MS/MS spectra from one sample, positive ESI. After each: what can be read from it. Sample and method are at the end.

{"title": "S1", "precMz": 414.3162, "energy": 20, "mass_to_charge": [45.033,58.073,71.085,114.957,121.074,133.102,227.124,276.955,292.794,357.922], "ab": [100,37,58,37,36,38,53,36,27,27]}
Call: Tentative composition C23H44NO5+. A better scan would help confirm this. Some main peaks are unassigned, so the spectrum may be mixed. RT 1293 s.

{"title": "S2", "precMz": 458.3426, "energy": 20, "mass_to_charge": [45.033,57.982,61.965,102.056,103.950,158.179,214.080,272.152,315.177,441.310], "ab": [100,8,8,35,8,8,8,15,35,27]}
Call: Fragments with one fitting formula: 102.056 C4H8NO2+, 45.033 C2H5O+. Formula candidates: C25H48NO6+ 0.27. RT 1295 s.

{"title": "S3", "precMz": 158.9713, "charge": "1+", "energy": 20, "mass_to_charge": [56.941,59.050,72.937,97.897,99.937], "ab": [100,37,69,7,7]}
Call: Reads as inorganic or metal-containing ion. RT 1297 s.

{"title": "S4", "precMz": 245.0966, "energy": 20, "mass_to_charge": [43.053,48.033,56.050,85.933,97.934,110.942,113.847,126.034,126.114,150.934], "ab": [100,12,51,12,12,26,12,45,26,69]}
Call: Fragments with one fitting formula: 56.050 C3H6N+, 43.053 C3H7+. RT 1291 s.

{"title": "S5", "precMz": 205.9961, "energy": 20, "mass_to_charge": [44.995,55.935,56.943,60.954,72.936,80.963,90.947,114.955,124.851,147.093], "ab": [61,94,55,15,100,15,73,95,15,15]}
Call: Reads as inorganic or metal-containing ion. RT 1292 s.

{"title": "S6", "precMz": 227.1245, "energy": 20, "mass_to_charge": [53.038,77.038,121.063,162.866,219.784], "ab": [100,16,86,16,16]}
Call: Formula candidates: C12H19O4+ 0.26. RT 1294 s.

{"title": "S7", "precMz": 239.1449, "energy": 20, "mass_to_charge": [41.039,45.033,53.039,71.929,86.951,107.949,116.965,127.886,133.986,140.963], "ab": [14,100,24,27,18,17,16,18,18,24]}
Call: Fragments with one fitting formula: 53.039 C4H5+, 45.033 C2H5O+, 41.039 C3H5+. RT 1296 s.

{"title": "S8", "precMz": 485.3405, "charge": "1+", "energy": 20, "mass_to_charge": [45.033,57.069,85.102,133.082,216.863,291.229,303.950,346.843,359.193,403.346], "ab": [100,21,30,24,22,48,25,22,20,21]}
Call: Fragments with one fitting formula: 85.102 C6H13+, 57.069 C4H9+, 45.033 C2H5O+. RT 1296 s.

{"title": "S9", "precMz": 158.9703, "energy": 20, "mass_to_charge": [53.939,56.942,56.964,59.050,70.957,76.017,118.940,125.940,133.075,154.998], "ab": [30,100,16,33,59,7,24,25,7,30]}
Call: Reads as inorganic or metal-containing ion. RT 1292 s.

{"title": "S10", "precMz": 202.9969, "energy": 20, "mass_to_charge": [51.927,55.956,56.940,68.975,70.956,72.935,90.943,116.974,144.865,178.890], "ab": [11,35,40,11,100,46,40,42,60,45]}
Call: Reads as inorganic or metal-containing ion. RT 1290 s.

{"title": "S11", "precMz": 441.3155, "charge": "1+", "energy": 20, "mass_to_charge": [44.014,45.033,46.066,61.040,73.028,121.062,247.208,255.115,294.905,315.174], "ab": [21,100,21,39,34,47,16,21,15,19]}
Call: Fragments with one fitting formula: 73.028 C3H5O2+, 46.066 C2H8N+, 45.033 C2H5O+. RT 1296 s.

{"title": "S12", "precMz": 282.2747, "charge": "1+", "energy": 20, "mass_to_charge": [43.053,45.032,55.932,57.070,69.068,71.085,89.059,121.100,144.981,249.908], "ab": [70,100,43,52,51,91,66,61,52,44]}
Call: Tentative composition C18H36NO+. A better scan would help confirm this. RT 1295 s.
Peaks: 43.053 C3H7+; 45.032 C2H5O+; 57.070 C4H9+; 69.068 C5H9+; 71.085 C5H11+; 121.100 C9H13+

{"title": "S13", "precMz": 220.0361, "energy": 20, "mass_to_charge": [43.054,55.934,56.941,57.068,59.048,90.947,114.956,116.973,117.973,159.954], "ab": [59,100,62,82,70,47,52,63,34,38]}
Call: Reads as inorganic or metal-containing ion. RT 1292 s.

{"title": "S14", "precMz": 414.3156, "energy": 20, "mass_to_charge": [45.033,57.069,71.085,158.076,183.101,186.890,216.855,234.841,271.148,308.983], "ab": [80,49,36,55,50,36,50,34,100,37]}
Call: Tentative composition C23H44NO5+. A better scan would help confirm this. Some main peaks are unassigned, so the spectrum may be mixed. RT 1294 s.

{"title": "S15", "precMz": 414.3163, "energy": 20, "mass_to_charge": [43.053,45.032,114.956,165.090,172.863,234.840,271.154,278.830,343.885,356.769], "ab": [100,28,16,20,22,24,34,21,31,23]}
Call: Tentative composition C23H44NO5+. A better scan would help confirm this. RT 1290 s.
Peaks: 43.053 C3H7+; 45.032 C2H5O+; 165.090 C10H13O2+; 271.154 C14H23O5+

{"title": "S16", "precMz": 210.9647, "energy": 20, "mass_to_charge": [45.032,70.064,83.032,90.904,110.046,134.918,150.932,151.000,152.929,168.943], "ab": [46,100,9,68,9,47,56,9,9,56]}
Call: Unknown. RT 1291 s.

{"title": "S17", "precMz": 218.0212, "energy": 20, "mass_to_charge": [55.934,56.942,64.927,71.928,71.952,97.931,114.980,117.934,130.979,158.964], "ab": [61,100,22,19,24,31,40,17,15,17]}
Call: Reads as inorganic or metal-containing ion. RT 1292 s.

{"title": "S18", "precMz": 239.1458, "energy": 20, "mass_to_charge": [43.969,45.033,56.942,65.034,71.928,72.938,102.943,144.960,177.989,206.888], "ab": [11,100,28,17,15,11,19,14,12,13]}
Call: Fragments with one fitting formula: 45.033 C2H5O+. RT 1291 s.

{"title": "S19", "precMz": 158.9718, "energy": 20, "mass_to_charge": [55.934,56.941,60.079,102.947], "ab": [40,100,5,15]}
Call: Reads as inorganic or metal-containing ion. RT 1295 s.

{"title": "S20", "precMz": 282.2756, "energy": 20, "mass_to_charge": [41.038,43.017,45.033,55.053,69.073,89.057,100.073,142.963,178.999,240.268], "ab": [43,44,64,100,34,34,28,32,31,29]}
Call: Tentative composition C18H36NO+. A better scan would help confirm this. RT 1294 s.
Peaks: 41.038 C3H5+; 43.017 C2H3O+; 45.033 C2H5O+; 55.053 C4H7+; 100.073 C5H10NO+; 240.268 C16H34N+

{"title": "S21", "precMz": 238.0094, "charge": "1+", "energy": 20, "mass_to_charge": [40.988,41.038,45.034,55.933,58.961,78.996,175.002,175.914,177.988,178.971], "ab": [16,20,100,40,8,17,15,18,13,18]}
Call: Losses from the precursor: C2H4O2 to 177.988. Fragments with one fitting formula: 45.034 C2H5O+, 41.038 C3H5+. RT 1294 s.

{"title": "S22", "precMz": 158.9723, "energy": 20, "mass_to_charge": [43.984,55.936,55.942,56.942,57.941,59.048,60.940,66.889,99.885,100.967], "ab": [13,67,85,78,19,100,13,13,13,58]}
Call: Reads as inorganic or metal-containing ion. RT 1291 s.

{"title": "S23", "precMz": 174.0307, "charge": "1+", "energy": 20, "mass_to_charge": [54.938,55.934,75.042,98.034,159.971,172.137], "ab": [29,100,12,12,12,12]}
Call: Reads as inorganic or metal-containing ion. RT 1291 s.

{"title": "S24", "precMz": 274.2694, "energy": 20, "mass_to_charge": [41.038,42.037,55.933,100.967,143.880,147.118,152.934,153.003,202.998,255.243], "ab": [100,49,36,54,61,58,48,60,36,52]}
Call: Tentative composition C16H36NO2+. A better scan would help confirm this. Some main peaks are unassigned, so the spectrum may be mixed. The spectrum may be mixed. RT 1295 s.

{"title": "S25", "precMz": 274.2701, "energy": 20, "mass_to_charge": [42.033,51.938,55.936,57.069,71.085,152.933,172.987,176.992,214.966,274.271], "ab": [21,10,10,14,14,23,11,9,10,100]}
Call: Tentative composition C16H36NO2+. A better scan would help confirm this. RT 1290 s.

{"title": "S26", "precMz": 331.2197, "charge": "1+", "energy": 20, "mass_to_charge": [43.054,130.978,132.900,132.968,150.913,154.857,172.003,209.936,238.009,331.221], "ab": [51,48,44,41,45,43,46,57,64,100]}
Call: Fragments with one fitting formula: 43.054 C3H7+. RT 1296 s.

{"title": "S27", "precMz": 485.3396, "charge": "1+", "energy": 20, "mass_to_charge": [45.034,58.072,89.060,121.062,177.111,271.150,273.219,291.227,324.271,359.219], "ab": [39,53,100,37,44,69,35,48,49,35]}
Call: Fragments with one fitting formula: 89.060 C4H9O2+, 45.034 C2H5O+. Possible markers: 89.060 (polyethylene glycol unit). RT 1296 s.

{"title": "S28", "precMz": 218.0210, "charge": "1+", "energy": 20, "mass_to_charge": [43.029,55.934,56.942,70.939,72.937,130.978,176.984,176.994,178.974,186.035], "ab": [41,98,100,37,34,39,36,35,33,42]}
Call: Reads as inorganic or metal-containing ion. RT 1293 s.

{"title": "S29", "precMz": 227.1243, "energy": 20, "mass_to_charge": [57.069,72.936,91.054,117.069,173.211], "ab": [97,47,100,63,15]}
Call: Fragments with one fitting formula: 57.069 C4H9+. Formula candidates: C12H19O4+ 0.14. RT 1294 s.

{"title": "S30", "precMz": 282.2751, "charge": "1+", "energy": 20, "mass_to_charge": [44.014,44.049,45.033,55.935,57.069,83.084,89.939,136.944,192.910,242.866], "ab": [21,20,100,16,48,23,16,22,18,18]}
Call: The ion is C18H36NO+. A better scan would help confirm this. RT 1295 s.
Peaks: 44.014 CH2NO+; 44.049 C2H6N+; 45.033 C2H5O+; 57.069 C4H9+; 83.084 C6H11+

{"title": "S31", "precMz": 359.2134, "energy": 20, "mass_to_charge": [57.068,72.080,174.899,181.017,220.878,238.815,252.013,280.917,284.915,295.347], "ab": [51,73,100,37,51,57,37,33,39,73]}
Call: Fragments with one fitting formula: 72.080 C4H10N+, 57.068 C4H9+. RT 1291 s.

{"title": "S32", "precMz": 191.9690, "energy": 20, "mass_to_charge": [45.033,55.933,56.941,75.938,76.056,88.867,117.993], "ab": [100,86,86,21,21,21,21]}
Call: Reads as inorganic or metal-containing ion. A better scan would help confirm this. RT 1295 s.

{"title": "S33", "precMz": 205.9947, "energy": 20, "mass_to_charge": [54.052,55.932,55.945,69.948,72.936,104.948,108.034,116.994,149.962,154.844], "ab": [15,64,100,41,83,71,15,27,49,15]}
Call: Reads as inorganic or metal-containing ion. RT 1293 s.

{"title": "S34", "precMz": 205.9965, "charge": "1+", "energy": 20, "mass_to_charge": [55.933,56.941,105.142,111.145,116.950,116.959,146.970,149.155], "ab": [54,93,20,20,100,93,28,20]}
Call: Reads as inorganic or metal-containing ion. RT 1291 s.

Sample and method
Species: Homo sapiens
Instrument: Bruker TIMS tof MS
Sample: material: urine; extract: FASP filtrate; sample source: Urine; chromatography: Reversed phase; Bruker Intensity Solo 1.8 C18-2 (2.1 × 100 mm 1.8 μm 90 Å); factor: Metabolite peak Area
Data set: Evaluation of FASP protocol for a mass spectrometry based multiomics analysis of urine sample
